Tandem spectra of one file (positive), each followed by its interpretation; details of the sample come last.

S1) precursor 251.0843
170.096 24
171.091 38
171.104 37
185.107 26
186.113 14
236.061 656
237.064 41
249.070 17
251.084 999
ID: [M+H]+ of C12H14N2O2S, probably Dansylamide, CN(C)c1cccc2c(S(N)(=O)=O)cccc12. Class: Naphthalenes. Confidence 0.78. Retention 11.9 min.
Peaks:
- 171.091 C11H11N2+ loss of CH4O2S
- 236.061 C11H12N2O2S+•
- 251.084 C12H15N2O2S+ (precursor)
Possible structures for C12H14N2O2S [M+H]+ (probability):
- Dansylamide, CN(C)c1cccc2c(S(N)(=O)=O)cccc12, p=78%
- not listed, p=22%

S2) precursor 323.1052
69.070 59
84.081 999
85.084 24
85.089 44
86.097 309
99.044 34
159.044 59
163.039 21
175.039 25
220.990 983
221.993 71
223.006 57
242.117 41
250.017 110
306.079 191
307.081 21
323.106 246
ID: Likely formula C15H18N2O4S ([M+H]+, ion C15H19N2O4S+). Confidence 0.71. Retention 11.9 min.
Peaks:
- 69.070 C5H9+
- 84.081 C5H10N+
- 86.097 C5H12N+
- 159.044 C10H7O2+
- 223.006 C10H7O4S+
- 242.117 C15H16NO2+ loss of H3NO2S
- 250.017 C11H8NO4S+ loss of C4H11N
- 306.079 C15H16NO4S+ loss of NH3
- 323.106 C15H19N2O4S+ (precursor)

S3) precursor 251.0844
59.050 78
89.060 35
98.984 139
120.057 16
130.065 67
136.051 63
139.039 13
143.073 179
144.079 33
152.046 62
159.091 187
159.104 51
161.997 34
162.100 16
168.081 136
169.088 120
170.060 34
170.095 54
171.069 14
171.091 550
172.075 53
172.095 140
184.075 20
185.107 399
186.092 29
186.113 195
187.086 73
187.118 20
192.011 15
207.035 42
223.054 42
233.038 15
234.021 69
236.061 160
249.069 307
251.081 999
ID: Tentatively Dansylamide, CN(C)c1cccc2c(S(N)(=O)=O)cccc12 (C12H14N2O2S, [M+H]+). This scan alone may not settle the call. Confidence 0.69. Retention 11.9 min.
Peaks:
- 59.050 C3H7O+
- 130.065 C9H8N+
- 143.073 C10H9N+•
- 159.091 C10H11N2+ loss of C2H4O2S
- 168.081 C12H10N+ loss of H5NO2S
- 169.088 C12H11N+•
- 170.060 C11H8NO+ loss of CH7NOS
- 171.091 C11H11N2+ loss of CH4O2S
- 172.075 C11H10NO+ loss of CH5NOS
- 185.107 C12H13N2+ loss of H2O2S
- 186.092 C12H12NO+ loss of H3NOS
- 187.086 C11H11N2O+ loss of CH4OS
- 223.054 C10H11N2O2S+ loss of C2H4
- 236.061 C11H12N2O2S+•
Possible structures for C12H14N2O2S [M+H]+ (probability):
- Dansylamide, CN(C)c1cccc2c(S(N)(=O)=O)cccc12, p=69%
- not listed, p=31%

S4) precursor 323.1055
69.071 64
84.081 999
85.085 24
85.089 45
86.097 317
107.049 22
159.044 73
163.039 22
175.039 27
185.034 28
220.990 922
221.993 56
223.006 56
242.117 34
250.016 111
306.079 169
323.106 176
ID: Likely formula C15H18N2O4S ([M+H]+, ion C15H19N2O4S+). Confidence 0.71. Retention 11.9 min.
Peaks:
- 69.071 C5H9+
- 84.081 C5H10N+
- 86.097 C5H12N+
- 159.044 C10H7O2+
- 223.006 C10H7O4S+
- 250.016 C11H8NO4S+ loss of C4H11N
- 306.079 C15H16NO4S+ loss of NH3
- 323.106 C15H19N2O4S+ (precursor)

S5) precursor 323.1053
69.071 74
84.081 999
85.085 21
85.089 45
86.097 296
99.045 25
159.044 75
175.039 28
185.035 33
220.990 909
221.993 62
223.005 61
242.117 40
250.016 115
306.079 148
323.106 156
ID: Likely formula C15H18N2O4S ([M+H]+, ion C15H19N2O4S+). Confidence 0.71. Retention 11.9 min.
Peaks:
- 69.071 C5H9+
- 84.081 C5H10N+
- 86.097 C5H12N+
- 159.044 C10H7O2+
- 242.117 C15H16NO2+ loss of H3NO2S
- 250.016 C11H8NO4S+ loss of C4H11N
- 306.079 C15H16NO4S+ loss of NH3
- 323.106 C15H19N2O4S+ (precursor)

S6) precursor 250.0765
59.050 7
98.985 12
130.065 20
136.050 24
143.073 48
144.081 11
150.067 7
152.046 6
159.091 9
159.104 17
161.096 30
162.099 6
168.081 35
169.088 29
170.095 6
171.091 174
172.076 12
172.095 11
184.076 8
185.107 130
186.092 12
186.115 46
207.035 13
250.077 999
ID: Low-mass fragments fit 171.091 C11H11N2+, 159.091 C10H11N2+. Formula: undetermined. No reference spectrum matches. Retention 11.9 min.

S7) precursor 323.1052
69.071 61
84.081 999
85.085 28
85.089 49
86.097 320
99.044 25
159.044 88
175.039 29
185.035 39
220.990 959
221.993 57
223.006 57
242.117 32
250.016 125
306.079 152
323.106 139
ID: Likely formula C15H18N2O4S ([M+H]+, ion C15H19N2O4S+). Confidence 0.71. Retention 11.9 min.
Peaks:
- 69.071 C5H9+
- 84.081 C5H10N+
- 86.097 C5H12N+
- 159.044 C10H7O2+
- 223.006 C10H7O4S+
- 250.016 C11H8NO4S+ loss of C4H11N
- 306.079 C15H16NO4S+ loss of NH3
- 323.106 C15H19N2O4S+ (precursor)

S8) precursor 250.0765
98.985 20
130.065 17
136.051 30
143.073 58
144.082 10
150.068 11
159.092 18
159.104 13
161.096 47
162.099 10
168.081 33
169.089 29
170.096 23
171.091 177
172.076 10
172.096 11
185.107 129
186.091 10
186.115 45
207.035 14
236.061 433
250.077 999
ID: Low-mass fragments fit 171.091 C11H11N2+, 170.096 C12H12N+. Formula: undetermined. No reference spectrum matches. Retention 11.9 min.

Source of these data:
Source given for the study: environmental samples
Method: carboxylic derivatization
Data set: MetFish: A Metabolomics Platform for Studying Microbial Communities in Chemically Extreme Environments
